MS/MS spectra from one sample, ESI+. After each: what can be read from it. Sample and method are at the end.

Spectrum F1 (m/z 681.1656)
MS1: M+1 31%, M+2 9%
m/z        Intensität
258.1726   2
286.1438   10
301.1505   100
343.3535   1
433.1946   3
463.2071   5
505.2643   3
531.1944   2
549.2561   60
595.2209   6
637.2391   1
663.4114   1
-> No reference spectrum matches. Tentative formulas, best first: C36H35FKN2O4S2+ (91% of fragment height). It comes off at 2892 s. Energy setting: 35.

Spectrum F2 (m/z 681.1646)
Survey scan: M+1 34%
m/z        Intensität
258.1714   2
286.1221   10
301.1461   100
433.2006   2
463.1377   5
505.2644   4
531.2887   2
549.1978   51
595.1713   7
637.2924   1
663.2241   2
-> Ion formula probably C30H33O18+. This scan alone may not settle the call. It comes off at 2921 s. Energy setting: 35.

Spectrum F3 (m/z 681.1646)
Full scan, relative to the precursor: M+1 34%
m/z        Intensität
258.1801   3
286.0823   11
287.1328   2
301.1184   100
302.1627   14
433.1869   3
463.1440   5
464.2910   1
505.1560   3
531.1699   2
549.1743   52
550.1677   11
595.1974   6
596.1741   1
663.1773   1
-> Ion formula probably C30H33O18+. This scan alone may not settle the call. Much of the strong signal is not assigned to this ion. It comes off at 2921 s. Energy setting: 35.

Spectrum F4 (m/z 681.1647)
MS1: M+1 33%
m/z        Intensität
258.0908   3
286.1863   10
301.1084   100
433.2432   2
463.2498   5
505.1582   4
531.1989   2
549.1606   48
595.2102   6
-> Ion formula probably C30H33O18+. This scan alone may not settle the call. (p = 0.80). It comes off at 2924 s. Energy setting: 35.
Chance of each structure for C30H32O18 [M+H]+: Chrysoeriol 7-O-(6''-malonyl-apiosyl-glucoside), COc1cc(-c2cc(=O)c3c(O)cc(OC4OC(COC(=O)CC(=O)O)C(O)C(O)C4OC4OCC(O)(CO)C4O)cc3o2)ccc1O 0.11; COC(=O)C1OC(OC2C(Oc3cc(O)c4c(=O)cc(-c5ccc(OC)c(O)c5)oc4c3)OC(C(=O)OC)C(O)C2O)C(O)C(O)C1O 0.03; other 0.86
Annotated peaks: 301.1084 C17H17O5+; 549.1606 C26H29O13+

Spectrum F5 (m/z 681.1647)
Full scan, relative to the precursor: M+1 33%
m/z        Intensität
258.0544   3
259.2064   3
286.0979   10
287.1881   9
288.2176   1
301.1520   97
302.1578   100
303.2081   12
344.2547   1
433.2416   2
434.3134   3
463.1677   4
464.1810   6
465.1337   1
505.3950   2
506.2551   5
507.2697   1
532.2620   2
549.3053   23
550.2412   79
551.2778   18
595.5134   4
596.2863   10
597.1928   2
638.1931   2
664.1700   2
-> Ion formula probably C30H33O18+. This scan alone may not settle the call. Much of the strong signal is not assigned to this ion. It comes off at 2925 s. Energy setting: 35.

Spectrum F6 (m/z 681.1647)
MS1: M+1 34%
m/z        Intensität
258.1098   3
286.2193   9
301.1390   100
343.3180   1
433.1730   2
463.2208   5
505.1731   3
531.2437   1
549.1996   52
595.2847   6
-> Ion formula probably C30H33O18+. This scan alone may not settle the call. Much of the strong signal is not assigned to this ion. It comes off at 2929 s. Energy setting: 35.

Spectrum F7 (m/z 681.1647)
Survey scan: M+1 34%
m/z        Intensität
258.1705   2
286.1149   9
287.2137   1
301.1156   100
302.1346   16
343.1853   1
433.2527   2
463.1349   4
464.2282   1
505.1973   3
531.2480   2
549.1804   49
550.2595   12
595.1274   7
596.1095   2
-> Ion formula probably C30H33O18+. This scan alone may not settle the call. It comes off at 2929 s. Energy setting: 35.

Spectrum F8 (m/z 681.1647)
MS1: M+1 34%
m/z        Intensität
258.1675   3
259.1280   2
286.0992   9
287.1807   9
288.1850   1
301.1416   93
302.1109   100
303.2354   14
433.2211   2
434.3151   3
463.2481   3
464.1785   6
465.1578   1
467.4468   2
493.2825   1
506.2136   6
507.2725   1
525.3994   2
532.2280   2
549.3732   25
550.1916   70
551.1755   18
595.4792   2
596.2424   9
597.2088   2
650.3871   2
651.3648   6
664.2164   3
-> Ion formula probably C30H33O18+. This scan alone may not settle the call. It comes off at 2929 s. Energy setting: 35.

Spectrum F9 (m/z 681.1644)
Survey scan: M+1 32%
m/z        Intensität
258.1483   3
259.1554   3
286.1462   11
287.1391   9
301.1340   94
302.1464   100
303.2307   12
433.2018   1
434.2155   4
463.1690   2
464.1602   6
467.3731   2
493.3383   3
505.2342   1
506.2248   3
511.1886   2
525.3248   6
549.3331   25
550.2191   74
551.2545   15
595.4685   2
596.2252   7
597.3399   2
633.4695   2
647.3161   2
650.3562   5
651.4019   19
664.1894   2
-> Ion formula probably C30H33O18+. This scan alone may not settle the call. Much of the strong signal is not assigned to this ion. It comes off at 2933 s. Energy setting: 35.

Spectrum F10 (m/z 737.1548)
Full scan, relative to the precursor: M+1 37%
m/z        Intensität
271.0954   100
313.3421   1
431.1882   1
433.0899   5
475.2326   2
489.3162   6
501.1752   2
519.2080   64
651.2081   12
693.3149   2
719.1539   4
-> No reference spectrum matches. Tentative formulas, best first: C36H35O13P2+ (76% of fragment height); C24H39N2O20P2+ (80% of fragment height). It comes off at 2942 s. Energy setting: 35.

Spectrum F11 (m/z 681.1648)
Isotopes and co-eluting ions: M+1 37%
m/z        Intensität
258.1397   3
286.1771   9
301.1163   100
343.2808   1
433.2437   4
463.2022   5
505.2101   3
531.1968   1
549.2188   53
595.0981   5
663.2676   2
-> Ion formula probably C30H33O18+. This scan alone may not settle the call. Much of the strong signal is not assigned to this ion. It comes off at 2951 s. Energy setting: 35.

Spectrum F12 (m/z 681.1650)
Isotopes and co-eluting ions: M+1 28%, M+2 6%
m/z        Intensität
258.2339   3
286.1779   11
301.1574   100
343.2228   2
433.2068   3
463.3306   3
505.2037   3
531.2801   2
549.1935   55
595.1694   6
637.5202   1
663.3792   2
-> Likely formula C30H32O18 ([M+H]+, ion C30H33O18+). This scan alone may not settle the call. (p = 0.70). It comes off at 2955 s. Energy setting: 35.
Chance of each structure for C30H32O18 [M+H]+: Chrysoeriol 7-O-(6''-malonyl-apiosyl-glucoside), COc1cc(-c2cc(=O)c3c(O)cc(OC4OC(COC(=O)CC(=O)O)C(O)C(O)C4OC4OCC(O)(CO)C4O)cc3o2)ccc1O 0.10; other 0.90
Annotated peaks: 301.1574 C22H21O+

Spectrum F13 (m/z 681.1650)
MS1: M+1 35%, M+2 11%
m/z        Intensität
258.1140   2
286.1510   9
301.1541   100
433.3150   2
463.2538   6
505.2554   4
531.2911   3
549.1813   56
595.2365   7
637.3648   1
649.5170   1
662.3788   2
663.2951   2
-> Ion formula probably C30H33O18+. This scan alone may not settle the call. Much of the strong signal is not assigned to this ion. It comes off at 2960 s. Energy setting: 35.

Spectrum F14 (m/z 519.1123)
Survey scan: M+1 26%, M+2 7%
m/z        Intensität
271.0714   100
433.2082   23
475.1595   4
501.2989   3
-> Ion formula probably C24H23O13+. This scan alone may not settle the call. Much of the strong signal is not assigned to this ion. It comes off at 2987 s. Energy setting: 35.

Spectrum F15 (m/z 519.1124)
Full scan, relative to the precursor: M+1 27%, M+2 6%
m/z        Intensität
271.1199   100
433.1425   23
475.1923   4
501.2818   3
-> Ion formula probably C24H23O13+. This scan alone may not settle the call. It comes off at 2990 s. Energy setting: 35.

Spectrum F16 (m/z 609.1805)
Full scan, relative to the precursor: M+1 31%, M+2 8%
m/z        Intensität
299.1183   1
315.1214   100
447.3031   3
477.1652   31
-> Ion formula probably C28H33O15+. (p = 0.62). It comes off at 2990 s. Energy setting: 35.
Annotated peaks: 315.1214 C18H19O5+

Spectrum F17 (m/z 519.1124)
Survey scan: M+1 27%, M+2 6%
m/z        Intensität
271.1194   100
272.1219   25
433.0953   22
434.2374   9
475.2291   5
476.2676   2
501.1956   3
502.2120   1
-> Ion formula probably C24H23O13+. This scan alone may not settle the call. It comes off at 2990 s. Energy setting: 35.

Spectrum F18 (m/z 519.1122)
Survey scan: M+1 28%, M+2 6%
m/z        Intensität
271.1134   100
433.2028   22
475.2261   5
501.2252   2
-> Ion formula probably C24H23O13+. This scan alone may not settle the call. It comes off at 2994 s. Energy setting: 35.

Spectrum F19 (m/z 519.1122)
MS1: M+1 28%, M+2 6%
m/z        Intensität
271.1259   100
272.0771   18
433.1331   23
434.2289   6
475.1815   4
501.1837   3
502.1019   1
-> Ion formula probably C24H23O13+. This scan alone may not settle the call. Much of the strong signal is not assigned to this ion. It comes off at 2994 s. Energy setting: 35.

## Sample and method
Listed for the study as a whole: Petroselinum crispum, blank sample
Instrument: LTQ-FT (Thermo Fisher Scientific)
Sample metadata: tissue: root; cultivar: Paramount; organism: Petroselinum crispum; treatment: cultivation shelf grown, 15N labeled
Title: LC-MS analysis of parsley
Accession: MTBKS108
